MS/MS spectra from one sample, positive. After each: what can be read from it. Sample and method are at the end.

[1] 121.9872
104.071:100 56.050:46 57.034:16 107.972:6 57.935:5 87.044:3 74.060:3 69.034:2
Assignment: Likely inorganic or metal-containing ion. A better scan would help confirm this. (p = 0.78). Elutes at 19.1 min.

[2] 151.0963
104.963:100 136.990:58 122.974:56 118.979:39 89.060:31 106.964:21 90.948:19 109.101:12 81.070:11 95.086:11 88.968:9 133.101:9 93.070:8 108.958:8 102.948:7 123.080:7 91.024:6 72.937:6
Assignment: Ion C6H15O4+, likely [M+H]+ of C6H14O4; structure open. Much of the strong signal is not assigned to this ion. Elutes at 19.2 min.

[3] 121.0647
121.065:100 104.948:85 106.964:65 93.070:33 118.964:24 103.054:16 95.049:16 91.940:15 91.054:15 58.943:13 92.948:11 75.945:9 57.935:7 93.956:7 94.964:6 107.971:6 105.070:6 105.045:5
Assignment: Ion formula probably C8H9O+. Much of the strong signal is not assigned to this ion. Elutes at 18.9 min.

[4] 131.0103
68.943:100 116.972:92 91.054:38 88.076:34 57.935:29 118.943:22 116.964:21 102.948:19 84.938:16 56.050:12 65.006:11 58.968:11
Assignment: Likely inorganic or metal-containing ion. (p = 0.80). Elutes at 19.2 min.

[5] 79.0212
79.021:100(C2H7OS+ (precursor)) 63.998:53 61.011:18(C2H5S+ loss of H2O) 62.019:5 62.990:2
Assignment: [M+H]+ of C2H6OS: Dimethyl sulfoxide, C[S+](C)[O-]. (p = 0.90). Elutes at 19.2 min.
Ranked candidates for C2H6OS [M+H]+: Dimethyl sulfoxide, C[S+](C)[O-], p=0.90 | other, p=0.10

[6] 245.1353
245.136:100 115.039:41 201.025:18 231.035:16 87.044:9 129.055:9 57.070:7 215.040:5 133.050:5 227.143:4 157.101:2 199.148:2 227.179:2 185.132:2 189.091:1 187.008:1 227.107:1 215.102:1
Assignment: Small ions: 157.101 C12H13+, 57.070 C4H9+. Elutes at 18.9 min.

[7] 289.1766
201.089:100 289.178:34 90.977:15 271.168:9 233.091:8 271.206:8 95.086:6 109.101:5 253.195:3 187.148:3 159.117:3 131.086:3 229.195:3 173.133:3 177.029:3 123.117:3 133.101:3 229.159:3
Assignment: Small ions: 109.101 C8H13+, 95.086 C7H11+. Elutes at 19.1 min.

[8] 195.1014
163.075:100(C10H11O2+ loss of CH4O) 177.091:64(C11H13O2+ loss of H2O) 163.039:50 89.060:35 195.101:25(C11H15O3+ (precursor)) 75.044:20(C3H7O2+) 133.086:9 119.086:8(C9H11+ loss of C2H4O3) 161.096:6 135.117:5 167.085:5 152.047:4 181.071:4 135.081:4 107.086:3 177.164:3 121.065:2 120.057:2
Assignment: Ion C11H15O3+, likely [M+H]+ of C11H14O3; structure open. (p = 0.82). Elutes at 19.1 min.
Ranked candidates for C11H14O3 [M+H]+: 3,3-dimethoxy-1-phenylpropan-1-one, COC(CC(=O)c1ccccc1)OC, p=0.11 | 1-[3-(dimethoxymethyl)phenyl]ethanone, COC(OC)c1cccc(C(C)=O)c1, p=0.05 | 1-[4-(dimethoxymethyl)phenyl]ethanone, COC(OC)c1ccc(C(C)=O)cc1, p=0.03 | other, p=0.81

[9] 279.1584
149.023:100(C8H5O3+) 57.070:32(C4H9+) 223.075:14 195.080:5(C14H11O+ loss of C2H12O3) 251.070:5 181.049:4 163.039:3 233.060:2 167.034:2
Assignment: Ion C16H23O4+, likely [M+H]+ of C16H22O4; structure open. (p = 0.97). Elutes at 19.1 min.
Ranked candidates for C16H22O4 [M+H]+: Dibutyl phthalate, CCCCOC(=O)c1ccccc1C(=O)OCCCC, p=0.30 | Diisobutyl phthalate, CC(C)COC(=O)c1ccccc1C(=O)OCC(C)C, p=0.15 | other, p=0.55

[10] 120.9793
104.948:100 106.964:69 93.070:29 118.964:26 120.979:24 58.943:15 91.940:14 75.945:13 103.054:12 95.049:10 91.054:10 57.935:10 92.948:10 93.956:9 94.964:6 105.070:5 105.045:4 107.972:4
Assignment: Likely inorganic or metal-containing ion. (p = 0.80). Elutes at 19.0 min.

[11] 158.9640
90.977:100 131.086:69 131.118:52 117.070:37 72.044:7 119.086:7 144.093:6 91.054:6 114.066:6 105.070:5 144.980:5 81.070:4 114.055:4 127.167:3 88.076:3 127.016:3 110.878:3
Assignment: Likely inorganic or metal-containing ion. A better scan would help confirm this. (p = 0.78). Elutes at 19.1 min.

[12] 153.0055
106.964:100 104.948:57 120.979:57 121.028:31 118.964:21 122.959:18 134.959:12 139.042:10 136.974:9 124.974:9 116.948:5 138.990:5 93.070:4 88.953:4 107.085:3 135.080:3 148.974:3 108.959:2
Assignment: Likely inorganic or metal-containing ion. (p = 0.80). Elutes at 19.2 min.

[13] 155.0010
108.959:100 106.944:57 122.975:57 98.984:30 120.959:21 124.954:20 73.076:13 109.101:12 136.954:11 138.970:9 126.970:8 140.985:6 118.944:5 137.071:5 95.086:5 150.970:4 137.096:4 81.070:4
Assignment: Precursor loses CH4O to 122.975, C2H6O to 108.959. Elutes at 19.0 min.

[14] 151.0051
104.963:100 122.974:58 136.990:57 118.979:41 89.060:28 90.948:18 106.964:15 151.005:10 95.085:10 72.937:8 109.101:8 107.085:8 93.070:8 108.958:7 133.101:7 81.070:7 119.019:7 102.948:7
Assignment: Likely inorganic or metal-containing ion. (p = 0.80). Elutes at 18.9 min.

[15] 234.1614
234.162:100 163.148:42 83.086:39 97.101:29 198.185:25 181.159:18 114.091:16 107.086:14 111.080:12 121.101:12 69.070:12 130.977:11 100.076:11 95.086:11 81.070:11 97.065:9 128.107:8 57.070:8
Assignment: Precursor loses HCl to 198.185. Small ions: 163.148 C12H19+, 128.107 C7H14NO+, 121.101 C9H13+, 114.091 C6H12NO+, 111.080 C7H11O+, 107.086 C8H11+, 100.076 C5H10NO+, 97.101 C7H13+, 97.065 C6H9O+, 95.086 C7H11+, 83.086 C6H11+, 81.070 C6H9+, 69.070 C5H9+, 57.070 C4H9+. Elutes at 18.9 min.

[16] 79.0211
79.021:100(C2H7OS+ (precursor)) 63.998:55 61.011:18(C2H5S+ loss of H2O) 62.019:4 62.990:2
Assignment: [M+H]+ of C2H6OS: Dimethyl sulfoxide, C[S+](C)[O-]. (p = 0.90). Elutes at 18.9 min.
Ranked candidates for C2H6OS [M+H]+: Dimethyl sulfoxide, C[S+](C)[O-], p=0.90 | other, p=0.10

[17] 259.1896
129.055:100(C6H9O3+) 215.040:82 147.065:69(C6H11O4+) 245.050:53 111.044:52(C6H7O2+) 101.060:42(C5H9O2+) 143.070:26(C7H11O3+) 57.070:22(C4H9+) 241.159:15 185.117:12(C10H17O3+ loss of C4H10O) 229.118:9 241.196:9 201.025:9 199.149:9 213.164:9 161.081:8(C7H13O4+ loss of C7H14) 157.101:7(C12H13+) 145.102:6(C11H13+)
Assignment: Ion C14H27O4+, likely [M+H]+ of C14H26O4; structure open. (p = 0.87). Elutes at 19.1 min.
Ranked candidates for C14H26O4 [M+H]+: Diisobutyl adipate, CC(C)COC(=O)CCCCC(=O)OCC(C)C, p=0.27 | dibutyladipate, CCCCOC(=O)CCCCC(=O)OCCCC, p=0.13 | other, p=0.60

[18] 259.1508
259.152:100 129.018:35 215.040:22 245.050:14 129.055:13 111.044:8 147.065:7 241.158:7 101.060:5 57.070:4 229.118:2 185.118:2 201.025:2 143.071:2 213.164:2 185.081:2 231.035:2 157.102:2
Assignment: Small ions: 57.070 C4H9+. Elutes at 19.2 min.

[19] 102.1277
102.128:100(C6H16N+ (precursor)) 74.096:11(C4H12N+ loss of C2H4) 58.065:8(C3H8N+ loss of C3H8) 74.060:6 72.081:2(C4H10N+ loss of C2H6) 85.028:2 56.050:2 57.070:1(C4H9+ loss of C2H7N) 84.081:1 60.044:1
Assignment: [M+H]+ of C6H15N; best candidate, uncertain: Triethylamine, CCN(CC)CC. (p = 0.56). Elutes at 18.9 min.
Ranked candidates for C6H15N [M+H]+: Triethylamine, CCN(CC)CC, p=0.56 | other, p=0.44

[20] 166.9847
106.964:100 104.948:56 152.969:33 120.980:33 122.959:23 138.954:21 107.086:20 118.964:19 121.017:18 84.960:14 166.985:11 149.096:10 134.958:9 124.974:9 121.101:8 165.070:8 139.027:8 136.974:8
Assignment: Likely inorganic or metal-containing ion. (p = 0.80). Elutes at 19.0 min.

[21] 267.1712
98.984:100(H4O4P+) 167.085:18 57.070:7(C4H9+) 239.200:6 109.101:4(C8H13+) 95.086:4 147.044:4 249.164:3 212.185:3 131.010:3 107.086:3 116.995:3 147.117:3 133.101:2 155.048:2 123.117:2 249.184:2 189.165:2
Assignment: Likely Tributyl phosphate, CCCCOP(=O)(OCCCC)OCCCC (C12H27O4P, [M+H]+). (p = 0.79). Elutes at 19.0 min.
Ranked candidates for C12H27O4P [M+H]+: Tributyl phosphate, CCCCOP(=O)(OCCCC)OCCCC, p=0.79 | other, p=0.21

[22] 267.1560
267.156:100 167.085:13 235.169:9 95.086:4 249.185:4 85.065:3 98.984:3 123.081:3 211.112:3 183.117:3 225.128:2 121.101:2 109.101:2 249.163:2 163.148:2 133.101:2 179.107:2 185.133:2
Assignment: Ion formula probably C13H24NaO4+. This ion alone may not settle the call. Elutes at 18.8 min.

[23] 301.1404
301.141:100(C16H22NaO4+ (precursor)) 245.078:11(C12H14NaO4+ loss of C4H8) 171.005:2 283.206:1 109.101:1(C8H13+) 255.210:1 255.175:1 283.169:1 95.086:1(C7H11+) 121.101:1(C9H13+) 189.016:1(C8H6NaO4+) 199.148:1(C15H19+) 69.070:1(C5H9+) 123.117:1(C9H15+) 241.195:1 213.164:1 133.101:1(C10H13+) 173.096:1(C12H13O+)
Assignment: Likely Dibutyl phthalate, CCCCOC(=O)c1ccccc1C(=O)OCCCC or a close isomer (C16H22O4, [M+Na]+). (p = 0.83). Elutes at 19.1 min.
Ranked candidates for C16H22O4 [M+Na]+: Dibutyl phthalate, CCCCOC(=O)c1ccccc1C(=O)OCCCC, p=0.83 | Diisobutyl phthalate, CC(C)COC(=O)c1ccccc1C(=O)OCC(C)C, p=0.11 | other, p=0.06

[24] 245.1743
115.039:100(C5H7O3+) 201.025:60 231.035:52 57.070:23(C4H9+) 87.044:22(C4H7O2+) 215.040:21 129.055:19(C6H9O3+) 227.143:16 133.050:9(C5H9O4+) 199.148:9 227.179:8 157.101:7(C12H13+ loss of CH12O4) 185.133:7 217.020:6 215.102:5 145.101:4(C11H13+) 203.143:4 197.092:4
Assignment: Ion C13H25O4+, likely [M+H]+ of C13H24O4; structure open. A better scan would help confirm this. (p = 0.75). Elutes at 18.8 min.

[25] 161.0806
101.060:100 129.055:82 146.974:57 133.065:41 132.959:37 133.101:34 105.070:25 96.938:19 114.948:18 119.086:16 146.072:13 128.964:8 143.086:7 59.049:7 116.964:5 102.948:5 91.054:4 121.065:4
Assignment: Ion C7H13O4+, likely [M+H]+ of C7H12O4; structure open. Elutes at 18.9 min.

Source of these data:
Acquired on: Q Exactive HF
Preparation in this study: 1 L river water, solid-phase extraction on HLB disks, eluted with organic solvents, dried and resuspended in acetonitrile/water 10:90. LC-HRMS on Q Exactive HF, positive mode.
Sample metadata: material: river surface water; method: LC-HRMS Q Exactive HF, positive mode; setting: river, Luxembourg monitoring; extract: solid-phase extraction (HLB disk), acetonitrile/water 10:90
Data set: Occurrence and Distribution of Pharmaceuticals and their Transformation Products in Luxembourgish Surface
